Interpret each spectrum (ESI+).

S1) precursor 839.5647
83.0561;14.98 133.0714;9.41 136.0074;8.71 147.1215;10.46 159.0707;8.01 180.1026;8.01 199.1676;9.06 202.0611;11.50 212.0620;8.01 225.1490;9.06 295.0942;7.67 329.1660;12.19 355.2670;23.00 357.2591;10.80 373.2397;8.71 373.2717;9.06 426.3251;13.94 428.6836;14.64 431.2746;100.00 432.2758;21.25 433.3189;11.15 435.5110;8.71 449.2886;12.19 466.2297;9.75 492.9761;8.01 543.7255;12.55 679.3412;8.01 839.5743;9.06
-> Ion formula probably C48H80NaO10+. Elutes at 3.5 min.
Peak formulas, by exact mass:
  199.1676: C12H23O2+
  202.0611: C12H10O3+•
  225.1490: C13H21O3+
  357.2591: C18H38NaO5+

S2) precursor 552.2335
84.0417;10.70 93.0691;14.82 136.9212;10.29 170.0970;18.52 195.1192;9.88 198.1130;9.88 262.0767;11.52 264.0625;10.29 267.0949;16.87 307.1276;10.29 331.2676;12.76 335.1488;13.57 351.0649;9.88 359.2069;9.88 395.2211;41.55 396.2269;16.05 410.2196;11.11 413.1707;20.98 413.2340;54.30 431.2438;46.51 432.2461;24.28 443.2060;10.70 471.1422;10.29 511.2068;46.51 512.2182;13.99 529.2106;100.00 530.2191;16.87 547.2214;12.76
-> Small ions: 93.0691 C7H9+. Elutes at 3.4 min.

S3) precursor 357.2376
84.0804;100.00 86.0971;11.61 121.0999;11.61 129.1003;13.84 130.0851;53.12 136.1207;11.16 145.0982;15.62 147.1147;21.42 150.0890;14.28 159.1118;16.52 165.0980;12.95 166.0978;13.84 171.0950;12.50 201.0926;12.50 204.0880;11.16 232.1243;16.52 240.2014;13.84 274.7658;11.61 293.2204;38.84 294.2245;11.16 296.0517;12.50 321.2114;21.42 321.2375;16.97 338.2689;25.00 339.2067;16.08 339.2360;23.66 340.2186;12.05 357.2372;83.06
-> Ion formula probably C18H33N2O5+. Elutes at 2.9 min.

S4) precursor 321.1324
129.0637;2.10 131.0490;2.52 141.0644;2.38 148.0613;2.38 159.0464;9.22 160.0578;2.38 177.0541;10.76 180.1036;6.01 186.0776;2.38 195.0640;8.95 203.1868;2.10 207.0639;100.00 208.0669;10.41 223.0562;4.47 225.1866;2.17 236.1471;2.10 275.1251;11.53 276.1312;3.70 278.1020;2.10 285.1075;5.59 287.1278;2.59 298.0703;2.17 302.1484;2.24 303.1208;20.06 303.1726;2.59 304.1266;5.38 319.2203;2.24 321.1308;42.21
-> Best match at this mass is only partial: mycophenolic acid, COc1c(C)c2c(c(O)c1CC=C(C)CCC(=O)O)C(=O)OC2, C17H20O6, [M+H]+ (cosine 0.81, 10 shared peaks). Precursor loses H2O to 303.1208. Elutes at 3.0 min.

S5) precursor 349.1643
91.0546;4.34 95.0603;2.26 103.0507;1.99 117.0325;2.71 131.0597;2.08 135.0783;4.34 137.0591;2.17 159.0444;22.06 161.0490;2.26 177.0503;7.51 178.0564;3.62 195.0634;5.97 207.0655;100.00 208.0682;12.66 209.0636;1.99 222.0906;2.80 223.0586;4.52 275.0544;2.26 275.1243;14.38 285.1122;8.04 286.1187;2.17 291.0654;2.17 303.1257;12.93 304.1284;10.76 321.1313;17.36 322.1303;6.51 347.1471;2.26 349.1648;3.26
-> Tentatively Mycophenolic acid ethyl ester, CCOC(=O)CCC(C)=CCc1c(O)c2c(c(C)c1OC)COC2=O or a related isomer (C19H24O6, [M+H]+). Likely class: Isocoumarans. Elutes at 4.3 min.
Structure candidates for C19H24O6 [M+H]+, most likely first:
  Mycophenolic acid ethyl ester, CCOC(=O)CCC(C)=CCc1c(O)c2c(c(C)c1OC)COC2=O 40%
  COC(=O)CC(C)C(C)=CCc1c(O)c2c(c(C)c1OC)COC2=O 7%
  CCC(CC(C)=CCc1c(O)c2c(c(C)c1OC)COC2=O)C(=O)O 5%
  COc1c(C)c2c(c(O)c1CC=C(C)C(C)C(C)C(=O)O)C(=O)OC2 3%
  COC(=O)C(C)CC(C)=CCc1c(O)c2c(c(C)c1OC)COC2=O 3%
  something else 42%
Peak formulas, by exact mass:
  91.0546: C7H7+
  159.0444: C10H7O2+
  195.0634: C10H11O4+
  207.0655: C11H11O4+
  223.0586: C11H11O5+
  285.1122: C17H17O4+ (C2H8O2 lost)
  304.1284: C17H20O5+•
  321.1313: C17H21O6+ (C2H4 lost)
  349.1648: C19H25O6+ (precursor)

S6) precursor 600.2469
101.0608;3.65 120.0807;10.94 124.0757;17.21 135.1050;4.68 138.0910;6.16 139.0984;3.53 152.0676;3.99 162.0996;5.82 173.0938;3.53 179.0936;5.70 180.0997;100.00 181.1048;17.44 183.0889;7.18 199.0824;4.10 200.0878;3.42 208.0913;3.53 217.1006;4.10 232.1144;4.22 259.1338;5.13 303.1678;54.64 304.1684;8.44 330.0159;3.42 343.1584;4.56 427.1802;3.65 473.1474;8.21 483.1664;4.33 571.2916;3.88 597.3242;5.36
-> Small ions: 124.0757 C7H10NO+, 120.0807 C8H10N+. Elutes at 3.0 min.

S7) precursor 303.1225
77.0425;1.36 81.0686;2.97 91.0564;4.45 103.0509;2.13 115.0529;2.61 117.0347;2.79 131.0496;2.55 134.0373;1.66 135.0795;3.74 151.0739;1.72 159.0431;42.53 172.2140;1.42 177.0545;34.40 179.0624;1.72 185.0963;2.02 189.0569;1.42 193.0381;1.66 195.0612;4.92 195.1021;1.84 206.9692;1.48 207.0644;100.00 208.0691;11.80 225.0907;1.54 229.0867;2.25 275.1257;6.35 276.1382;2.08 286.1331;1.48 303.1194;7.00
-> [M+H-H2O]+ of C17H20O6, probably mycophenolic acid, COc1c(C)c2c(c(O)c1CC=C(C)CCC(=O)O)C(=O)OC2. Likely class: Isocoumarans. Elutes at 3.3 min.
Structure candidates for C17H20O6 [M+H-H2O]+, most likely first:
  mycophenolic acid, COc1c(C)c2c(c(O)c1CC=C(C)CCC(=O)O)C(=O)OC2 86%
  COc1c(C)c2c(c(O)c1CC=C(C)CCC(=O)O)CC(=O)O2 3%
  something else 11%
Peak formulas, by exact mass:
  159.0431: C10H7O2+
  177.0545: C10H9O3+
  207.0644: C11H11O4+ (piece *Cc1c(O)c2c(c(C)c1OC)COC2=O)
  275.1257: C16H19O4+ (CO lost)
  303.1194: C17H19O5+ (precursor)

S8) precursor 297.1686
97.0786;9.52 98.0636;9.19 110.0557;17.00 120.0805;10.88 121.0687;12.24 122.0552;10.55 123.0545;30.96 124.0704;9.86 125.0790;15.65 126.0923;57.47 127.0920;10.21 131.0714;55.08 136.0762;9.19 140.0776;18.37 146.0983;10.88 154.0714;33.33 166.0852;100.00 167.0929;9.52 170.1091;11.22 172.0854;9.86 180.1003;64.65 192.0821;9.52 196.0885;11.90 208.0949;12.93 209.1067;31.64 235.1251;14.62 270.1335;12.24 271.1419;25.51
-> Small ions: 136.0762 C8H10NO+, 120.0805 C8H10N+. Elutes at 3.6 min.

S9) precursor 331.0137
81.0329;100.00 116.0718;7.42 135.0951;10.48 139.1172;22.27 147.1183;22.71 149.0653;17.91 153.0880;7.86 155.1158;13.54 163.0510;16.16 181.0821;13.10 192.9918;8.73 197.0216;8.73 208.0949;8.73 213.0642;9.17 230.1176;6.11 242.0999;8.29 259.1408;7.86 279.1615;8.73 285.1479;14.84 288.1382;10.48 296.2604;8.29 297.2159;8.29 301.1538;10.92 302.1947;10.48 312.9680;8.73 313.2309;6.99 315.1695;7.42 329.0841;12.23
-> Ion C12H12ClN2O5S+, likely [M+H]+ of C12H11ClN2O5S; structure open. Much of the strong signal is not assigned to this ion. Elutes at 3.0 min.

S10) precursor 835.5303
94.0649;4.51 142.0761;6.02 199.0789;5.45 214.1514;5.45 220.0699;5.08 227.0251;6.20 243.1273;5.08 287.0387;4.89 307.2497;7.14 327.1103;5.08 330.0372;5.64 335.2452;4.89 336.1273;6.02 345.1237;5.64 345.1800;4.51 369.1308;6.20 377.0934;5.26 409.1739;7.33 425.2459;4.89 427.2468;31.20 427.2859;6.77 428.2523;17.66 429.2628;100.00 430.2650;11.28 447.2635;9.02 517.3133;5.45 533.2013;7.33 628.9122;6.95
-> Ion formula probably C48H76NaO10+. Elutes at 3.3 min.
Peak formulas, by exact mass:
  287.0387: C11H11O9+
  345.1800: C22H26NaO2+
  429.2628: C26H37O5+

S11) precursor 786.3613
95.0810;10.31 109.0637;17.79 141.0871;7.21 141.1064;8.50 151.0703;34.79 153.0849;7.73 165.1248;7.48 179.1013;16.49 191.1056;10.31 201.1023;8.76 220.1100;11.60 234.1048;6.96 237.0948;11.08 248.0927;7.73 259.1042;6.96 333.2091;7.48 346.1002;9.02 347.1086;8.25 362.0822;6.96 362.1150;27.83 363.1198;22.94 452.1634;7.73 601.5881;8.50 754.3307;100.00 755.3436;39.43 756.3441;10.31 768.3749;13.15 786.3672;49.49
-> Tentatively Rifaximin, COC1C=COC2(C)Oc3c(C)c(O)c4c(O)c(c5c(nc6cc(C)ccn65)c4c3C2=O)NC(=O)C(C)=CC=CC(C)C(O)C(C)C(O)C(C)C(OC(C)=O)C1C (C43H51N3O11, [M+H]+). Likely class: Macrolactams. Elutes at 3.9 min.
Structure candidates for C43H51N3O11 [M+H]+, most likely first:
  Rifaximin, COC1C=COC2(C)Oc3c(C)c(O)c4c(O)c(c5c(nc6cc(C)ccn65)c4c3C2=O)NC(=O)C(C)=CC=CC(C)C(O)C(C)C(O)C(C)C(OC(C)=O)C1C 58%
  COC1C=COC2(C)Oc3c(C)c(O)c4c(c3C2=O)C(N)=C(Nc2ccccc2)C(=NC(=O)C(C)=CC=CC(C)C(O)C(C)C(O)C(C)C(OC(C)=O)C1C)C4=O 8%
  COC1C=COC2(C)Oc3c(C)c(O)c4c(O)c(c5c(nc6ccc(C)cn65)c4c3C2=O)NC(=O)C(C)=CC=CC(C)C(O)C(C)C(O)C(C)C(OC(C)=O)C1C 3%
  something else 31%
Peak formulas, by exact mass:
  109.0637: C7H9O+
  151.0703: C4H11N2O4+
  179.1013: C6H15N2O4+
  191.1056: C12H15O2+
  201.1023: C12H13N2O+
  220.1100: C16H14N+
  347.1086: C13H19N2O9+
  362.1150: C25H16NO2+
  452.1634: C20H26N3O9+
  754.3307: C42H48N3O10+ (CH4O lost)
  755.3436: C42H49N3O10+•

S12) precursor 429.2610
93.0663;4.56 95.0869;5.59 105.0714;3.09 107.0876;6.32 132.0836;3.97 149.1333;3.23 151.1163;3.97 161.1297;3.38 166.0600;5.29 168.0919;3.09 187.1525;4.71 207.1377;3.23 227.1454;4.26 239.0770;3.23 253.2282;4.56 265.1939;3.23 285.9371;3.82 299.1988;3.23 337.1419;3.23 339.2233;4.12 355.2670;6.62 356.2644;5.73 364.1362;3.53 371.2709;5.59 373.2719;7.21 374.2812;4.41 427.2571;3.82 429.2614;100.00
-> Ion formula probably C24H38NaO5+. This scan alone may not settle the call. Elutes at 3.5 min.

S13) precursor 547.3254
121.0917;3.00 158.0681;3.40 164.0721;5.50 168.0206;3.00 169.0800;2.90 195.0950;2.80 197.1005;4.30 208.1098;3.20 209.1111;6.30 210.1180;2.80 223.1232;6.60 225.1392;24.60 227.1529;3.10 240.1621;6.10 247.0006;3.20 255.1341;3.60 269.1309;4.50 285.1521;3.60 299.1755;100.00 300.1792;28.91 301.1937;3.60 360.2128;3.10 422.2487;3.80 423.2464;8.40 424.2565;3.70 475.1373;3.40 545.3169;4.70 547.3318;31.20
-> Ion formula probably C32H43N4O4+. Elutes at 3.0 min.
Peak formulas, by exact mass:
  223.1232: C15H15N2+
  225.1392: C15H17N2+
  269.1309: C21H17+
  299.1755: C18H23N2O2+
  547.3318: C32H43N4O4+ (precursor)

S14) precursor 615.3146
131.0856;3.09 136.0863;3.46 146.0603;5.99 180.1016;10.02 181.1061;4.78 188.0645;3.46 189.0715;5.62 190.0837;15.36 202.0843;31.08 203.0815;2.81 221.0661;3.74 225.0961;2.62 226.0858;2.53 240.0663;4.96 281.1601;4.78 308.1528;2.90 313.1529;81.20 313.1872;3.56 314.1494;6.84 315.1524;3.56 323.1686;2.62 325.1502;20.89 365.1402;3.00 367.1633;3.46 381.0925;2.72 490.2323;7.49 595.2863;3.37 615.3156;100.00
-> Tentatively Urobilinogen, CCC1=C(C)C(Cc2[nH]c(Cc3[nH]c(CC4NC(=O)C(C)=C4CC)c(C)c3CCC(=O)O)c(CCC(=O)O)c2C)NC1=O (C33H44N4O6, [M+Na]+). Likely class: Tetrapyrroles and derivatives. Elutes at 3.6 min.
Structure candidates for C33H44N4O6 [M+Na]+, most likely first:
  Urobilinogen, CCC1=C(C)C(Cc2[nH]c(Cc3[nH]c(CC4NC(=O)C(C)=C4CC)c(C)c3CCC(=O)O)c(CCC(=O)O)c2C)NC1=O 63%
  CCC1=C(C)C(Cc2[nH]c(Cc3[nH]c(CC4NC(=O)C(CC)=C4C)c(C)c3CCC(=O)O)c(CCC(=O)O)c2C)NC1=O 9%
  something else 28%
Peak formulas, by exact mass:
  136.0863: C7H10N3+
  146.0603: C9H8NO+
  180.1016: C10H14NO2+
  188.0645: C4H11N3NaO4+
  190.0837: C9H13NNaO2+
  221.0661: C9H9N4O3+
  240.0663: C14H10NO3+
  615.3156: C33H44N4NaO6+ (precursor)

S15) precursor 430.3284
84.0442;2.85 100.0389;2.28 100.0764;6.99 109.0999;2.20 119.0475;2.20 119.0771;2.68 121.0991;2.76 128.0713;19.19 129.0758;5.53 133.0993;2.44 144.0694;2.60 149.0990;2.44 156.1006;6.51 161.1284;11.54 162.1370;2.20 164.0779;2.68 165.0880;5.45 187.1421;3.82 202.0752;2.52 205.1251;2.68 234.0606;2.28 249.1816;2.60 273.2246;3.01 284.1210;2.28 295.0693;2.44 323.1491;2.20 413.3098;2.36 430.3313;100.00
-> Ion formula probably C27H44NO3+. This scan alone may not settle the call. Elutes at 2.9 min.

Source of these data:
Organism: Homo sapiens
Mass spectrometer: maXis
Material: feces
Extract: methanol-water (1:1)
Method: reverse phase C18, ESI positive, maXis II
Clinical group: liver cirrhosis
Data set: twin study
Tags: fecal, NAFLD, twins
